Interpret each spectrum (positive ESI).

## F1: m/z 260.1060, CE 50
mz=60.0808 | RelativeIntensity=100 | assignment=C3H10N+; mz=58.0653 | RelativeIntensity=27 | assignment=C3H8N+; mz=157.0429 | RelativeIntensity=26 | assignment=C6H9N2OS+ (loss of C4H9NO2); mz=99.0682 | RelativeIntensity=25; mz=99.9297 | RelativeIntensity=20
Interpretation: Best ion formula, uncertain: C10H18N3O3S+. (p = 0.80). It comes off at 314 s.

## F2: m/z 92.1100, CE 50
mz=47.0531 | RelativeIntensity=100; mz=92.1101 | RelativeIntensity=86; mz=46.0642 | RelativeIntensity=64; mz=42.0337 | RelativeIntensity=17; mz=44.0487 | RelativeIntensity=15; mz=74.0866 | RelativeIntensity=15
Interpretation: Precursor loses C2H7N to 47.0531. It comes off at 314 s.

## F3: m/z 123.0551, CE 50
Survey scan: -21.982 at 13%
mz=123.0552 | RelativeIntensity=100 | assignment=C6H7N2O+ precursor; mz=80.0495 | RelativeIntensity=19 | assignment=C5H6N+ (loss of HNCO); mz=76.0942 | RelativeIntensity=6; mz=96.0446 | RelativeIntensity=5 | assignment=C5H6NO+ (loss of HCN)
Interpretation: [M+H]+ of C6H6N2O; best candidate, uncertain: Nicotinamide, NC(=O)c1cccnc1. (p = 0.51). It comes off at 315 s.
Structure candidates for C6H6N2O [M+H]+, most likely first: Nicotinamide, NC(=O)c1cccnc1 51%; Isonicotinamide, NC(=O)c1ccncc1 18%; other 31%

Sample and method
Source: Homo sapiens (uninfected)
Mass spectrometer: Thermo Orbitrap Exploris 240
This injection: health: uninfected; time: 8 h; dose: 41 µM; material: red blood cells; chromatography: HILIC; Atlantis Premier BEH Z-HILIC (100 x 2.1mm, 1.7um)
Data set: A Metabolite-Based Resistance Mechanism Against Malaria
